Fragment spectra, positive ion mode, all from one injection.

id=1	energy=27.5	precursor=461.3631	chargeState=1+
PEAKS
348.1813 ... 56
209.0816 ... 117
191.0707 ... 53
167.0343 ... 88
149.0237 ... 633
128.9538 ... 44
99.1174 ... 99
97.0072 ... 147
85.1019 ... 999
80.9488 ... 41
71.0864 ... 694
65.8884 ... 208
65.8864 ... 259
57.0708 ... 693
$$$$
Tentatively CC(C)CCCCCCCCOC(=O)c1ccccc1C(=O)OCCCCCCCC(C)C or a related isomer (C29H48O4, [M+H]+). Likely class: Benzene and substituted derivatives. Observed at 7.6 min.
Peak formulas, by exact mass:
57.0708 C4H9+
71.0864 C5H11+
85.1019 C6H13+
99.1174 C7H15+
149.0237 C8H5O3+
167.0343 C8H7O4+
191.0707 C11H11O3+
209.0816 C11H13O4+
Possible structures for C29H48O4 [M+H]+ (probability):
CC(C)CCCCCCCCOC(=O)c1ccccc1C(=O)OCCCCCCCC(C)C: 0.16
1-O-decyl 2-O-undecyl benzene-1,2-dicarboxylate, CCCCCCCCCCCOC(=O)c1ccccc1C(=O)OCCCCCCCCCC: 0.08
CC(C)CCCCCCCCCCOC(=O)c1ccccc1C(=O)OCCCCCC(C)C: 0.05
1-O-decyl 2-O-(9-methyldecyl) benzene-1,2-dicarboxylate, CCCCCCCCCCOC(=O)c1ccccc1C(=O)OCCCCCCCCC(C)C: 0.04
2-O-(8-methylnonyl) 1-O-undecyl benzene-1,2-dicarboxylate, CCCCCCCCCCCOC(=O)c1ccccc1C(=O)OCCCCCCCC(C)C: 0.03
other: 0.64

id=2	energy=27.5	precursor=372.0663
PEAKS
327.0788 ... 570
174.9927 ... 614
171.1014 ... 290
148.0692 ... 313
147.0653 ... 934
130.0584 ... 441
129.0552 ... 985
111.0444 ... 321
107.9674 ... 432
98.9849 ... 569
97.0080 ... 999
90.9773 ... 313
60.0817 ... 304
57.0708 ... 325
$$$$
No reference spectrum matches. Formula: undetermined. By mass alone: 147.0653 C6H11O4+, 129.0552 C6H9O3+, 111.0444 C6H7O2+. The spectrum may be mixed. Observed at 7.5 min.

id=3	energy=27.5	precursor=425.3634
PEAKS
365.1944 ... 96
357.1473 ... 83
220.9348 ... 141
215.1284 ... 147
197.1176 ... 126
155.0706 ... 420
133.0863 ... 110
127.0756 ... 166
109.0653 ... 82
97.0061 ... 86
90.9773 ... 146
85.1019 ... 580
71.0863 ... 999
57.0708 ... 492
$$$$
Likely DINCH, CC(C)CCCCCCOC(=O)C1CCCCC1C(=O)OCCCCCCC(C)C (C26H48O4, [M+H]+). Likely class: Fatty Acyls. Observed at 7.5 min.
Peak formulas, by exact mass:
57.0708 C4H9+ (*CC(C)C)
71.0863 C5H11+ (*CCC(C)C)
85.1019 C6H13+ (*CCCC(C)C)
109.0653 C7H9O+
127.0756 C7H11O2+
155.0706 C8H11O3+
197.1176 C11H17O3+
215.1284 C11H19O4+
Possible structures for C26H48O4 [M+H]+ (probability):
DINCH, CC(C)CCCCCCOC(=O)C1CCCCC1C(=O)OCCCCCCC(C)C: 0.81
other: 0.19

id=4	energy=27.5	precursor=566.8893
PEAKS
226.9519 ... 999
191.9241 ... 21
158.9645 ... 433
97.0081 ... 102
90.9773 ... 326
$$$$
Reads as inorganic or metal-containing ion. Observed at 7.5 min.

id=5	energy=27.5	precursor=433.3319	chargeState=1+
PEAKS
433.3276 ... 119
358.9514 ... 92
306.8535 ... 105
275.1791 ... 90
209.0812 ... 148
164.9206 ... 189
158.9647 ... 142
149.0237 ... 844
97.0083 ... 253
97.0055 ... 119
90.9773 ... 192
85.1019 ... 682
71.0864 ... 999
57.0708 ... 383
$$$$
Tentatively 1-O-decyl 2-O-(7-methyloctyl) benzene-1,2-dicarboxylate, CCCCCCCCCCOC(=O)c1ccccc1C(=O)OCCCCCCC(C)C or a related isomer (C27H44O4, [M+H]+). Likely class: Benzene and substituted derivatives. This scan alone may not settle the call. Observed at 7.5 min.
Peak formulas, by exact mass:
57.0708 C4H9+
71.0864 C5H11+
85.1019 C6H13+
149.0237 C8H5O3+
209.0812 C11H13O4+
433.3276 C27H45O4+ precursor

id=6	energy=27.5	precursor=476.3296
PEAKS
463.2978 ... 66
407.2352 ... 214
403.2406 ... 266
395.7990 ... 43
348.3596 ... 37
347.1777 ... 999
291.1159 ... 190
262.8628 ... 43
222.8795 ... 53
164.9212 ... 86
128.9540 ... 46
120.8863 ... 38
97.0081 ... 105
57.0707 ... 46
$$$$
Tentatively bis(2,4-ditert-butylphenyl) hydrogen phosphite, CC(C)(C)c1ccc(OP(O)Oc2ccc(C(C)(C)C)cc2C(C)(C)C)c(C(C)(C)C)c1 (C28H43O3P, [M+NH4]+). Likely class: Benzene and substituted derivatives. Observed at 7.5 min.
Peak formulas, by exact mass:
57.0707 C4H9+
291.1159 C16H20O3P+
347.1777 C20H28O3P+
403.2406 C24H36O3P+ loss of C4H11N
Possible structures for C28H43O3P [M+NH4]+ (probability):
bis(2,4-ditert-butylphenyl) hydrogen phosphite, CC(C)(C)c1ccc(OP(O)Oc2ccc(C(C)(C)C)cc2C(C)(C)C)c(C(C)(C)C)c1: 0.56
other: 0.44

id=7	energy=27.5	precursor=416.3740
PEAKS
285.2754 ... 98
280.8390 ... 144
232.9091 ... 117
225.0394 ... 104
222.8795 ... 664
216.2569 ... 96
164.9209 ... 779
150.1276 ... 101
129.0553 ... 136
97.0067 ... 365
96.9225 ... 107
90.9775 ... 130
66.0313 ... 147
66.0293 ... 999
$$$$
Best ion formula, uncertain: C24H50NO4+. This scan alone may not settle the call. Some main peaks are unassigned, so the spectrum may be mixed. Observed at 7.5 min.

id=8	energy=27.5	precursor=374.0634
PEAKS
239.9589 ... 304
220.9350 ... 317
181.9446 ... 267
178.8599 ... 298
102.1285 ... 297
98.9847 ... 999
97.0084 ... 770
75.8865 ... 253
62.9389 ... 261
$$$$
Reads as inorganic or metal-containing ion. Observed at 7.5 min.

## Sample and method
Instrument: Thermo Q Exactive Orbitrap
Study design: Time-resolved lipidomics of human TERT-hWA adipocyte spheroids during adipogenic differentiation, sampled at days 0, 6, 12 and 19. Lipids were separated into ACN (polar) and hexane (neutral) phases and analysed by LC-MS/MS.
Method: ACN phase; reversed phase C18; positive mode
Run type: blank
Dataset: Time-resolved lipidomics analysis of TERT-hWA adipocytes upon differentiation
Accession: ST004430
